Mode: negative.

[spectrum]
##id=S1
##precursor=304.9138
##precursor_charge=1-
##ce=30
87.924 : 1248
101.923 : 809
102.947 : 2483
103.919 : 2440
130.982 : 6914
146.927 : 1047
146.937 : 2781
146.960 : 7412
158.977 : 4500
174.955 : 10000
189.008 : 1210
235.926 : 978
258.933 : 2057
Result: Reads as inorganic or metal-containing ion. tR 24.9 min.

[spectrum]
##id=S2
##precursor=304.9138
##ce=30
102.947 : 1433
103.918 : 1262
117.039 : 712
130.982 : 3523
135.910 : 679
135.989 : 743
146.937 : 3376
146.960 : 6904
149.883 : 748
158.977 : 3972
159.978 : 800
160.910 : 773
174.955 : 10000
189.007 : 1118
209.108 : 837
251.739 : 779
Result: Reads as inorganic or metal-containing ion. tR 25.9 min.

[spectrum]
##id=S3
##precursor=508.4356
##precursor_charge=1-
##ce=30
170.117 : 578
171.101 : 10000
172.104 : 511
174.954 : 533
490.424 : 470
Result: Unassigned. tR 26.3 min.

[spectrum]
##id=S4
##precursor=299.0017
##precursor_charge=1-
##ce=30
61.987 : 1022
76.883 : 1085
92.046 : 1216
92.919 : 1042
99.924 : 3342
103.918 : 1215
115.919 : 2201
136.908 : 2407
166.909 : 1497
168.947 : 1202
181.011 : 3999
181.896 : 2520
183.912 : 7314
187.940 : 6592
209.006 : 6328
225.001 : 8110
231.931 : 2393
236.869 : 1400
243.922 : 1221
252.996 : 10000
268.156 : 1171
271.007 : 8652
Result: Neutral losses: CO to 271.007, CH2O2 to 252.996. tR 26.7 min.

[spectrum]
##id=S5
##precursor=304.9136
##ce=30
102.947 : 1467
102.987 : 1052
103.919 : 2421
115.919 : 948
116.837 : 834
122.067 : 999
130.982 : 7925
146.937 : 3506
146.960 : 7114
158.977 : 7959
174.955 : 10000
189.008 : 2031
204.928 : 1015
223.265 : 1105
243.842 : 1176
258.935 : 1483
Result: Reads as inorganic or metal-containing ion. tR 27.9 min.

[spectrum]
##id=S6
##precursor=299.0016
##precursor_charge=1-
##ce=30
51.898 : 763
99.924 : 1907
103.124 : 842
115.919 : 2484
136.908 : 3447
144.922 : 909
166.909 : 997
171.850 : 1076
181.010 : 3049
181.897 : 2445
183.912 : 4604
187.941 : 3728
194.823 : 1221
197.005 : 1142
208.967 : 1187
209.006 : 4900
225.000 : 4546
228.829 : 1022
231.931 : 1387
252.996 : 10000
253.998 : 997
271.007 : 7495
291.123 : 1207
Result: Neutral losses: CO to 271.007, CH2O2 to 252.996. tR 28.0 min.

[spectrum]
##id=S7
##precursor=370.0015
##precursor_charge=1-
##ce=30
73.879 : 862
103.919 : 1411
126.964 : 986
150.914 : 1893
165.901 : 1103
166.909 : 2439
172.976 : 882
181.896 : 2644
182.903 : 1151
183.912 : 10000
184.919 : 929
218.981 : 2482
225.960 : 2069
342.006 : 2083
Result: Reads as inorganic or metal-containing ion. tR 28.3 min.

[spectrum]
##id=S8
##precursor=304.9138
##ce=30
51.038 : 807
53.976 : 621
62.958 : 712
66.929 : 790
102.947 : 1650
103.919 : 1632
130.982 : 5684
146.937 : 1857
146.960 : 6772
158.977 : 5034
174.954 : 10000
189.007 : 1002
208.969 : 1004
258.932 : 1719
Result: Reads as inorganic or metal-containing ion. tR 29.2 min.

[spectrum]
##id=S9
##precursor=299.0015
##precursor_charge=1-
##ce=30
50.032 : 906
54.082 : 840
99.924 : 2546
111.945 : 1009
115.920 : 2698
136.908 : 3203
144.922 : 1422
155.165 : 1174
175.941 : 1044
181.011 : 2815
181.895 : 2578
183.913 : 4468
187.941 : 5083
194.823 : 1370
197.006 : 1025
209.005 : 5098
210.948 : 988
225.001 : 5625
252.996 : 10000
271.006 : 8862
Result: Neutral losses: CH2O2 to 252.996, C2H2O3 to 225.001. tR 29.9 min.

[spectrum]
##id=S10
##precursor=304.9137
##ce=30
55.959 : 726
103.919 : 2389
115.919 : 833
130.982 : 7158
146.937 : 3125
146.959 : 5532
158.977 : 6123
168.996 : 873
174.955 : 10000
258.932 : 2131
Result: Reads as inorganic or metal-containing ion. tR 30.1 min.

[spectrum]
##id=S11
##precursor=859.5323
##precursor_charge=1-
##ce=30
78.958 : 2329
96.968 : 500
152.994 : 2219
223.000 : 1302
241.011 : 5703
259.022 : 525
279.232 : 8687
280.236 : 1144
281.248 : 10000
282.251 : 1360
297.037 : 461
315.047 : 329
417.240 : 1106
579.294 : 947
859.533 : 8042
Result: Ion formula C45H80O13P-; adduct and structure open. A better scan would help confirm this. tR 31.3 min.

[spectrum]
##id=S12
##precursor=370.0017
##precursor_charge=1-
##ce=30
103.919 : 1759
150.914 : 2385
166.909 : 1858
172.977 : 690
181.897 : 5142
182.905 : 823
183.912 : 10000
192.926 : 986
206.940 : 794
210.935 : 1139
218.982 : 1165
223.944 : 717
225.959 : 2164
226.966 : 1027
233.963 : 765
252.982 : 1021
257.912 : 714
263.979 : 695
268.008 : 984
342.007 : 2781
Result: Reads as inorganic or metal-containing ion. tR 31.3 min.

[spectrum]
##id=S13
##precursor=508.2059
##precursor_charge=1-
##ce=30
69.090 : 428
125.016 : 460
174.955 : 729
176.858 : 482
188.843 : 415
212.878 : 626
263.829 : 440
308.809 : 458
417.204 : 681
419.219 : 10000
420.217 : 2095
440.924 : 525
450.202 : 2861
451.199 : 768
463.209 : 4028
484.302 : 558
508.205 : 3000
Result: Unassigned. tR 33.1 min.

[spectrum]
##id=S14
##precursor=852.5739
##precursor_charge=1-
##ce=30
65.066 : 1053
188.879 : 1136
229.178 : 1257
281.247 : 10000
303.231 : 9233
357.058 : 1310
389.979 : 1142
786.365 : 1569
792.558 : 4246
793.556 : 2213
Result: Ion formula C47H83NO10P-; adduct and structure open. A better scan would help confirm this. tR 33.3 min.

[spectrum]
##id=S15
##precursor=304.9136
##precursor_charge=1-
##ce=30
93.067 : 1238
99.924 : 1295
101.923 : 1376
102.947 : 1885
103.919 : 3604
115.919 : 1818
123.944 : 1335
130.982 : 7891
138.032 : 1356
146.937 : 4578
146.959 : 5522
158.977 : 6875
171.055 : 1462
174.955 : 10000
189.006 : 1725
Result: Reads as inorganic or metal-containing ion. tR 34.4 min.

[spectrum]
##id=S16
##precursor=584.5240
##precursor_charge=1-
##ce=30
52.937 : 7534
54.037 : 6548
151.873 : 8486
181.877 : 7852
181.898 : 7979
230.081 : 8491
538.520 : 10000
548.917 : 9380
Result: Reads as inorganic or metal-containing ion. tR 35.6 min.

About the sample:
Study organism: Reticulitermes speratus
Acquired on: Q Exactive
Sample metadata: isolate: SMC_MT548; organism: Reticulitermes speratus; tissue: Soldier midgut content
